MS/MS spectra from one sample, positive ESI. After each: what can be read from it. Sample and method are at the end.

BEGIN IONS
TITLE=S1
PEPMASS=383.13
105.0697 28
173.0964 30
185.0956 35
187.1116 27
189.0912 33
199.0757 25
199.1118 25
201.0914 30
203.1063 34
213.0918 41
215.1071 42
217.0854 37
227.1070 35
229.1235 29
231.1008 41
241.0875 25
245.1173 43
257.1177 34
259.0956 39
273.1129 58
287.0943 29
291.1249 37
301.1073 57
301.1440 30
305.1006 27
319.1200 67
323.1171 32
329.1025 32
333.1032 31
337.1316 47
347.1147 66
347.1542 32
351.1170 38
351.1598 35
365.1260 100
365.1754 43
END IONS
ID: Likely calcium adduct ion: CaC18H28O4Cl+. Confidence 0.62. RT 221 s.

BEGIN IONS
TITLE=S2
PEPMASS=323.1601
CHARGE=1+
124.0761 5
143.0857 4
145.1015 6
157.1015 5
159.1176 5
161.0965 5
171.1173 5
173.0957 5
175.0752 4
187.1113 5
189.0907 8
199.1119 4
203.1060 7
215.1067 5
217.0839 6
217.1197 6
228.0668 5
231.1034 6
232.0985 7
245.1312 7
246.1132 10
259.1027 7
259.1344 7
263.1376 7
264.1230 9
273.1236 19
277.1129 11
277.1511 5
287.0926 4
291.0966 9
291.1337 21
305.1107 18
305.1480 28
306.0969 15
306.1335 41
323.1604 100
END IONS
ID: Fragments with one fitting formula: 159.1176 C12H15+, 157.1015 C12H13+, 143.0857 C11H11+, 124.0761 C7H10NO+. RT 223 s.

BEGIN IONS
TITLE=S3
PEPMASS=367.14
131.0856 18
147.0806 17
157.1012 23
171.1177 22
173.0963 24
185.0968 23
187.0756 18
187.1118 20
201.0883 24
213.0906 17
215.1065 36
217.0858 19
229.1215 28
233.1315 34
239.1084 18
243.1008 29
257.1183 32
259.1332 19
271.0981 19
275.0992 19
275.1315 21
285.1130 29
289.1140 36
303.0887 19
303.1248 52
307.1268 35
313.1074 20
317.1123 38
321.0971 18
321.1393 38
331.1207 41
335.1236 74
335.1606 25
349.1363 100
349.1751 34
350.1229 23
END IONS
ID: Fragments with one fitting formula: 171.1177 C13H15+, 157.1012 C12H13+, 131.0856 C10H11+. RT 219 s.

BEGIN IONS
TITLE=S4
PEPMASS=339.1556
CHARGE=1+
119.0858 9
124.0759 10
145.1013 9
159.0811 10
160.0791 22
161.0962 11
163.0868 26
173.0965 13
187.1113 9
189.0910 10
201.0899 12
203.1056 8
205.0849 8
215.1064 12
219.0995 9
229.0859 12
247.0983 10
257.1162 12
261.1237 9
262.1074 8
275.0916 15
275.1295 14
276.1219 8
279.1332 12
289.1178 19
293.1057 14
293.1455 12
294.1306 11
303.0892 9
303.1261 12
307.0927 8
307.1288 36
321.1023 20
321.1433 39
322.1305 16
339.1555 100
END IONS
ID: Fragments with one fitting formula: 124.0759 C7H10NO+, 119.0858 C9H11+. RT 209 s.

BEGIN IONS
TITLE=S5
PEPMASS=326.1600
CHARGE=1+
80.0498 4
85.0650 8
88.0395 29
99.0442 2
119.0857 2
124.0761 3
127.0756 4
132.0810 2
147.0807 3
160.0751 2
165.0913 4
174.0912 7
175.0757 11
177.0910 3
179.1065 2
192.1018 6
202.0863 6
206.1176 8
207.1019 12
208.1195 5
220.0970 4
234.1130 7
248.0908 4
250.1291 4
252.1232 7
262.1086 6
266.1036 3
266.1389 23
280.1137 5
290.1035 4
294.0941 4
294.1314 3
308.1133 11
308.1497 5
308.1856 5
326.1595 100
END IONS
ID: Fragments with one fitting formula: 132.0810 C9H10N+, 127.0756 C7H11O2+, 124.0761 C7H10NO+, 119.0857 C9H11+, 99.0442 C5H7O2+, 88.0395 C3H6NO2+, 85.0650 C5H9O+, 80.0498 C5H6N+. RT 216 s.

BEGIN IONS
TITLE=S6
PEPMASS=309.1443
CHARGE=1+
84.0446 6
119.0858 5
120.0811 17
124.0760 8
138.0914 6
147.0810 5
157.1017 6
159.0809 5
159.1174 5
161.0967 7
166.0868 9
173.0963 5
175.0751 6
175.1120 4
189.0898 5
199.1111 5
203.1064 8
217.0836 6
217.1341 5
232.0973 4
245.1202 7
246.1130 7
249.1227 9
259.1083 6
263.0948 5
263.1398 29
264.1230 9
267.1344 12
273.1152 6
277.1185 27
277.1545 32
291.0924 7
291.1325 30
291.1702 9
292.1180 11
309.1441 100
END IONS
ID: Fragments with one fitting formula: 157.1017 C12H13+, 138.0914 C8H12NO+, 124.0760 C7H10NO+, 120.0811 C8H10N+, 119.0858 C9H11+, 84.0446 C4H6NO+. Commonly read as 120.0811 (phenylalanine immonium), 84.0446 (glutamate or glutamine fragment), though other structures fit. RT 213 s.

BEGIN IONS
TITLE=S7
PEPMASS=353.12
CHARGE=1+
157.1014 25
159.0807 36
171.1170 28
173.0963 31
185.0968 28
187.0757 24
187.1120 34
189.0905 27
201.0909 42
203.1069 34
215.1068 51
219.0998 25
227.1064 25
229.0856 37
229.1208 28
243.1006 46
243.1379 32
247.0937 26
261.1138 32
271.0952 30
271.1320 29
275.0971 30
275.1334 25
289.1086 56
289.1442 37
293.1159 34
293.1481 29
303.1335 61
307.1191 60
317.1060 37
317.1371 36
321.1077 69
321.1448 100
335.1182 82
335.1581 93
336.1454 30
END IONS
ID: Reads as metal adduct ion. Confidence 0.63. RT 227 s.

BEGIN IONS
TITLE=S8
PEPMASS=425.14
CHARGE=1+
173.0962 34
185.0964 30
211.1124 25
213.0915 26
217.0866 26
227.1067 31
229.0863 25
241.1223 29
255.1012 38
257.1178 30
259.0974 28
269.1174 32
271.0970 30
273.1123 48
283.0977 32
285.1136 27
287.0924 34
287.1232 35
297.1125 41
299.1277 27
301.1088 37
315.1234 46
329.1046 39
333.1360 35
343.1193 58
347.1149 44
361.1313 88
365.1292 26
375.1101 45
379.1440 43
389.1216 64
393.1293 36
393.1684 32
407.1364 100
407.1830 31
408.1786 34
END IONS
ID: Likely calcium adduct ion: CaC15H31NO8S+. Confidence 0.70. RT 224 s.

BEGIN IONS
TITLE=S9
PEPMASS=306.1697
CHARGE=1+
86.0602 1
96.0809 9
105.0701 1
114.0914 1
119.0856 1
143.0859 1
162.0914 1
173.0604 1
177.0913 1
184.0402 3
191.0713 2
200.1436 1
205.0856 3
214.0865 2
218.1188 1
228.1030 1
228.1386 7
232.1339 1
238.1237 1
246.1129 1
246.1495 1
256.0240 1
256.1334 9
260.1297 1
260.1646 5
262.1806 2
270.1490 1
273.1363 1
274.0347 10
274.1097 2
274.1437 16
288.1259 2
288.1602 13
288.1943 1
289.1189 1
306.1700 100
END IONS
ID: Fragments with one fitting formula: 143.0859 C11H11+, 119.0856 C9H11+, 114.0914 C6H12NO+, 105.0701 C8H9+, 96.0809 C6H10N+, 86.0602 C4H8NO+. RT 213 s.

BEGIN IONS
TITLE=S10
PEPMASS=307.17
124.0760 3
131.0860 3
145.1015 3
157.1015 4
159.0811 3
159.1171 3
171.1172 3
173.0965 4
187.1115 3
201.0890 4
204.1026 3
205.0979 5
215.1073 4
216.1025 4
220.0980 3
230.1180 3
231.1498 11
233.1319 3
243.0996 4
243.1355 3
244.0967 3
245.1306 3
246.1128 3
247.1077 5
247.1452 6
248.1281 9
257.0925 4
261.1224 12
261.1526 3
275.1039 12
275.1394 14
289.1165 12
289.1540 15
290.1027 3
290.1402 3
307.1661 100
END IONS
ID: Likely calcium adduct ion: CaC15H27N2O2+. Confidence 0.54. RT 228 s.

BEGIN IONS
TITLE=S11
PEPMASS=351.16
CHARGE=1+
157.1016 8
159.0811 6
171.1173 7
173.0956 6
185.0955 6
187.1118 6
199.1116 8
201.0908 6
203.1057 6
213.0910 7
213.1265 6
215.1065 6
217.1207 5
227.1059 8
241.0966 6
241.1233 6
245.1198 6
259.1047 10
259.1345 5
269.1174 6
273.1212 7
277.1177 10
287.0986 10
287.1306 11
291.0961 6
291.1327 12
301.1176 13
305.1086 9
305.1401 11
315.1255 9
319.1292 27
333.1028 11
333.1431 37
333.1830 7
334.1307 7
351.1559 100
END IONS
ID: Likely calcium adduct ion: CaC16H27N2O4+. Confidence 0.52. RT 222 s.

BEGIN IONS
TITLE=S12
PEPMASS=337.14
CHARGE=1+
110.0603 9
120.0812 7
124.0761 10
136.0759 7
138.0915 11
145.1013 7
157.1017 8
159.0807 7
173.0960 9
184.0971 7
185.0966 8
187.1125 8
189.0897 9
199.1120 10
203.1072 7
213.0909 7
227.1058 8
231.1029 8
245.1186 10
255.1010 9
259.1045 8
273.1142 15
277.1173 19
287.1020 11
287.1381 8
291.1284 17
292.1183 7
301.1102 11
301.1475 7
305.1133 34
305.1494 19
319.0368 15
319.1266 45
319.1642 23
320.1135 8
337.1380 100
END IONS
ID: Fragments with one fitting formula: 157.1017 C12H13+, 138.0915 C8H12NO+, 136.0759 C8H10NO+, 124.0761 C7H10NO+, 120.0812 C8H10N+, 110.0603 C6H8NO+. Commonly read as 136.0759 (tyrosine immonium), though other structures fit. RT 218 s.

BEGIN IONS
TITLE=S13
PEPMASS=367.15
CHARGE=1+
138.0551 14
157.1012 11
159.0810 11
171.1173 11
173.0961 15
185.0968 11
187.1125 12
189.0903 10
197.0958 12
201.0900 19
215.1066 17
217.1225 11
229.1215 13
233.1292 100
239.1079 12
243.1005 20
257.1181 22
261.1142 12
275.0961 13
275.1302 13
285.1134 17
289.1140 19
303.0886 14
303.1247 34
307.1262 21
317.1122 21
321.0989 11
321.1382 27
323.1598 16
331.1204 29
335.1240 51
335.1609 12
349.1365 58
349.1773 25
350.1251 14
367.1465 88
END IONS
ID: Fragments with one fitting formula: 157.1012 C12H13+, 138.0551 C7H8NO2+. RT 225 s.

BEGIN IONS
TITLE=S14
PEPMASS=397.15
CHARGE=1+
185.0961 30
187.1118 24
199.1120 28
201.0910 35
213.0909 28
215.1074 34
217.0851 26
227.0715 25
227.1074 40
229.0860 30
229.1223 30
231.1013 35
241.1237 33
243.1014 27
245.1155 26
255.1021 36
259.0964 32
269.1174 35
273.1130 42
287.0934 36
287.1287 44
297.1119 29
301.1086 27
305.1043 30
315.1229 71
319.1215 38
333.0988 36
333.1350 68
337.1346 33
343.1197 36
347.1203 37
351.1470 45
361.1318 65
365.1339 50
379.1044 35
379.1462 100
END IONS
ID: Not annotated. RT 223 s.

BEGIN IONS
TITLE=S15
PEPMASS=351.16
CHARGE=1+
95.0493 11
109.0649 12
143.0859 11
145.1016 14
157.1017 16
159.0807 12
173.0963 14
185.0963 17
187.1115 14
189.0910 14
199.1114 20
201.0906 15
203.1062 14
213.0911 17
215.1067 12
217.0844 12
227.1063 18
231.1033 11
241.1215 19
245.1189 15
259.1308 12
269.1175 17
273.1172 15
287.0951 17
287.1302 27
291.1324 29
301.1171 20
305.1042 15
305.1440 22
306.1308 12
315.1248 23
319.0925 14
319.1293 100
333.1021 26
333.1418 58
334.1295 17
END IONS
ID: Fragments with one fitting formula: 157.1017 C12H13+, 143.0859 C11H11+, 109.0649 C7H9O+, 95.0493 C6H7O+. RT 228 s.

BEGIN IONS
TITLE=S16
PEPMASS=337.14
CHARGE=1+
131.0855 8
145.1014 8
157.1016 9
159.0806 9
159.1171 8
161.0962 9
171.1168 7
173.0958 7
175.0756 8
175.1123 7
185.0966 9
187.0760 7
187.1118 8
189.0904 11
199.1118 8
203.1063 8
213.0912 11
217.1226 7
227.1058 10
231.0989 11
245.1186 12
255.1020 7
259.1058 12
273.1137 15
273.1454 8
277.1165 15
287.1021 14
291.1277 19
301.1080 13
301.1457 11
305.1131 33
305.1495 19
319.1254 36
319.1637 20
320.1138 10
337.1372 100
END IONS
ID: Fragments with one fitting formula: 171.1168 C13H15+, 159.1171 C12H15+, 157.1016 C12H13+, 131.0855 C10H11+. RT 224 s.

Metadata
Source given for the study: environmental samples
Instrument: Q Exactive
Preparation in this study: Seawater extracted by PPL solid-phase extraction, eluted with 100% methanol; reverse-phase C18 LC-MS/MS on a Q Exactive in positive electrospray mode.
Run details: material: seawater dissolved organic matter; method: C18 reverse phase, positive ESI, Q Exactive; extract: PPL solid-phase extraction, methanol elution; latitude and longitude as deposited: 34.85 N, 121.43 W
Project: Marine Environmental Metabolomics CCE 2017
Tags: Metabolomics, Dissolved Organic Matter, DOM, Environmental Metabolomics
